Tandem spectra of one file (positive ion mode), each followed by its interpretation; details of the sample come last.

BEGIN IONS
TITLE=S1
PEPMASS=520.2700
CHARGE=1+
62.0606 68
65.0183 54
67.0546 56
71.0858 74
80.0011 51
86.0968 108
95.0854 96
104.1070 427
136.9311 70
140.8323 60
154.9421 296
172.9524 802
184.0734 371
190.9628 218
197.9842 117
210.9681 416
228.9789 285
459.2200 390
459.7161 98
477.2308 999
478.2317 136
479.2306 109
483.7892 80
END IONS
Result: Tentative formulas, best first: C26H43NNaO6S+ (78% of fragment height). Fragments with one fitting formula: 104.1070 C5H14NO+, 95.0854 C7H11+, 86.0968 C5H12N+, 71.0858 C5H11+, 67.0546 C5H7+, 62.0606 C2H8NO+. Often a marker: 104.1070 (choline); isomers are possible. tR 407 s.

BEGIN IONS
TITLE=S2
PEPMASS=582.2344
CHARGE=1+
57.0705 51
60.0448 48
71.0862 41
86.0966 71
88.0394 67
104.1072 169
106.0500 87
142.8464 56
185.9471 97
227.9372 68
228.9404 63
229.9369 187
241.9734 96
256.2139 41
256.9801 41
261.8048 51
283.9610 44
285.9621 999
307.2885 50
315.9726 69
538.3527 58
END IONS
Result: Fragments with one fitting formula: 106.0500 C3H8NO3+, 104.1072 C5H14NO+, 88.0394 C3H6NO2+, 86.0966 C5H12N+, 57.0705 C4H9+. Often a marker: 104.1072 (choline); isomers are possible. tR 413 s.

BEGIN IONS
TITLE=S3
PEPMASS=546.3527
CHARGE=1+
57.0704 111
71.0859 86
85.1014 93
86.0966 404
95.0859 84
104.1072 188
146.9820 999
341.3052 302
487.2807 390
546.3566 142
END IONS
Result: Likely formula C26H54NO7P ([M+Na]+, ion C26H54NNaO7P+). Class: Glycerophospholipids. (p = 1.00). tR 403 s.
Peaks:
  m/z 546.3566 precursor
  m/z 487.2807 C23H45NaO7P+
  m/z 341.3052 C21H41O3+
  m/z 146.9820 C2H5NaO4P+
  m/z 104.1072 C5H14NO+
  m/z 95.0859 C7H11+
  m/z 86.0966 C5H12N+
  m/z 85.1014 C6H13+
  m/z 71.0859 C5H11+
  m/z 57.0704 C4H9+

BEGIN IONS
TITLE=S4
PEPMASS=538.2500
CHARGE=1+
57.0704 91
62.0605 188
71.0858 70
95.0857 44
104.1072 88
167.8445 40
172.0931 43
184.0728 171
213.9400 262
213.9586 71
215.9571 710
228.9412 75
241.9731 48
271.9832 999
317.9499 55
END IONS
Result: Fragments with one fitting formula: 104.1072 C5H14NO+, 71.0858 C5H11+, 62.0605 C2H8NO+, 57.0704 C4H9+. tR 408 s.

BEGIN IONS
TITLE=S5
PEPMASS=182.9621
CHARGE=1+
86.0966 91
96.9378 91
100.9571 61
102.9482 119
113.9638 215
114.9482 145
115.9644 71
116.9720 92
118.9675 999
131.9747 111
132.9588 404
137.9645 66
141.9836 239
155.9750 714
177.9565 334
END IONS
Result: Likely inorganic or metal-containing ion. (p = 0.80). tR 431 s.

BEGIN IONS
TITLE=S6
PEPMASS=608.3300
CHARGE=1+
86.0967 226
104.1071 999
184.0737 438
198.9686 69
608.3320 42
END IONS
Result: Fragments with one fitting formula: 104.1071 C5H14NO+, 86.0967 C5H12N+. Often a marker: 104.1071 (choline); isomers are possible. tR 416 s.

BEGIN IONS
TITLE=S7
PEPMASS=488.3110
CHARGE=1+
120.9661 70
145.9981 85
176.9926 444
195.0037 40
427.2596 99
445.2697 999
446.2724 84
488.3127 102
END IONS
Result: Likely the lipid LPE O-18:1 (C23H48NO6P, [M+Na]+). (p = 0.72). tR 420 s.
Peaks:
  m/z 488.3127 precursor
  m/z 445.2697 C21H43NaO6P+
  m/z 427.2596 C21H41NaO5P+
  m/z 195.0037 C3H9NaO6P+
  m/z 176.9926 C3H7NaO5P+
  m/z 145.9981 C2H6NNaO3P+

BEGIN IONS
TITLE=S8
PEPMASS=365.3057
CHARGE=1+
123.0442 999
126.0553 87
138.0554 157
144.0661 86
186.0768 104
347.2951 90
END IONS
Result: Tentative composition C23H41O3+. Another ion of the same compound would help confirm this. (p = 0.83). tR 428 s.
Peaks:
  m/z 347.2951 C23H39O2+
  m/z 123.0442 C7H7O2+

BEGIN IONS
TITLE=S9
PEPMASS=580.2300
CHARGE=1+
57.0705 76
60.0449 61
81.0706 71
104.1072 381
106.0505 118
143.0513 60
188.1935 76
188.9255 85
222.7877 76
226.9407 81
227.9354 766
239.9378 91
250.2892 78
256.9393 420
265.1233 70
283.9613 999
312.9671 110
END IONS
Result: Fragments with one fitting formula: 106.0505 C3H8NO3+, 104.1072 C5H14NO+, 81.0706 C6H9+, 60.0449 C2H6NO+, 57.0705 C4H9+. Often a marker: 104.1072 (choline); isomers are possible. tR 415 s.

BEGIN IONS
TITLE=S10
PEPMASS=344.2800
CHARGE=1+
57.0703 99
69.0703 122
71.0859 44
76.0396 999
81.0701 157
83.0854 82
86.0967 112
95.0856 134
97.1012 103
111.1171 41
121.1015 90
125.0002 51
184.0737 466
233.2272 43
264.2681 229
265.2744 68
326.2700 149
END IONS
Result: Neutral losses: H2O to 326.2700. Fragments with one fitting formula: 121.1015 C9H13+, 97.1012 C7H13+, 95.0856 C7H11+, 86.0967 C5H12N+, 83.0854 C6H11+, 81.0701 C6H9+, 76.0396 C2H6NO2+, 69.0703 C5H9+, 57.0703 C4H9+. tR 406 s.

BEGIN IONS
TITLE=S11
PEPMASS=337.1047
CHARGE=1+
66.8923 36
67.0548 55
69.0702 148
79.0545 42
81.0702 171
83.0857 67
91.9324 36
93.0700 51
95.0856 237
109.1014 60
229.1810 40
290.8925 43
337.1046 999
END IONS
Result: Tentative composition C18H18NaO5+. (p = 0.77). tR 433 s.
Peaks:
  m/z 337.1046 precursor
  m/z 109.1014 C8H13+
  m/z 95.0856 C7H11+
  m/z 93.0700 C7H9+
  m/z 83.0857 C6H11+
  m/z 81.0702 C6H9+
  m/z 79.0545 C6H7+
  m/z 69.0702 C5H9+
  m/z 67.0548 C5H7+

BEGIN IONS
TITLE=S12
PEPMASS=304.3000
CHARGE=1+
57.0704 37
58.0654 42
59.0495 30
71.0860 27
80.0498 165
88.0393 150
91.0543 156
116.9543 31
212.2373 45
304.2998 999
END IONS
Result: [M]+ of C21H38N; a weak lead is Benzododecinium, CCCCCCCCCCCC[N+](C)(C)Cc1ccccc1 or something close to it. (p = 0.67). tR 423 s.
Structure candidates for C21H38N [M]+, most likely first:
  Benzododecinium, CCCCCCCCCCCC[N+](C)(C)Cc1ccccc1, p=67%
  Cetylpyridinium, CCCCCCCCCCCCCCCC[n+]1ccccc1, p=6%
  something else, p=27%
Peaks:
  m/z 304.2998 precursor
  m/z 212.2373 C14H30N+
  m/z 91.0543 C7H7+
  m/z 80.0498 C5H6N+
  m/z 71.0860 C5H11+
  m/z 58.0654 C3H8N+
  m/z 57.0704 C4H9+

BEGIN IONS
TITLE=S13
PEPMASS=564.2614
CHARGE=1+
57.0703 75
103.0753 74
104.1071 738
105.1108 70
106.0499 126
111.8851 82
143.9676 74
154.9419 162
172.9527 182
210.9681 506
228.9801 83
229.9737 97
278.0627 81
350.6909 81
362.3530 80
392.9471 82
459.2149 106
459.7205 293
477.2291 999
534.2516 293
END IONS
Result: Neutral losses: CH2O to 534.2516. Fragments with one fitting formula: 106.0499 C3H8NO3+, 104.1071 C5H14NO+, 103.0753 C5H11O2+, 57.0703 C4H9+. Often a marker: 104.1071 (choline); isomers are possible. tR 415 s.

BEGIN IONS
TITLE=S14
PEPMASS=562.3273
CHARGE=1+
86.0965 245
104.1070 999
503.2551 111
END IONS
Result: A weak lead: LPC 18:0, C26H54NO7P, [M+K]+. (p = 0.56). tR 410 s.
Peaks:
  m/z 503.2551 C23H45KO7P+
  m/z 104.1070 C5H14NO+
  m/z 86.0965 C5H12N+

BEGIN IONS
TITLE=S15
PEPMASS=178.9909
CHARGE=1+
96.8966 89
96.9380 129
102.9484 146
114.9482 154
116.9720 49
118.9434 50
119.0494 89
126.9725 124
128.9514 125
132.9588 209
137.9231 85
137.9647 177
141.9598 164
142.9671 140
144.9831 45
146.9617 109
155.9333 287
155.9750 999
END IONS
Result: Likely inorganic or metal-containing ion. (p = 0.80). tR 439 s.

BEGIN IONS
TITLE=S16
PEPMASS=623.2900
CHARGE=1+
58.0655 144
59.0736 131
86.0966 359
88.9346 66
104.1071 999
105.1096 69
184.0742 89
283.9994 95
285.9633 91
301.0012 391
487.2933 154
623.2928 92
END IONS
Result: Fragments with one fitting formula: 104.1071 C5H14NO+, 86.0966 C5H12N+, 58.0655 C3H8N+. Often a marker: 104.1071 (choline); isomers are possible. tR 412 s.

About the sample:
Organism: Mus musculus
Mass spectrometer: Q Exactive
Study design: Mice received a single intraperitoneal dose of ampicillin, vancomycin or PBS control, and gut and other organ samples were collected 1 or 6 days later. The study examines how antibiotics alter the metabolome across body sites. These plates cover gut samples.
Extract: methanol-water (1:1)
Method: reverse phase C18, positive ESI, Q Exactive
Data set: ABX 3D Mouse Plates 1-16
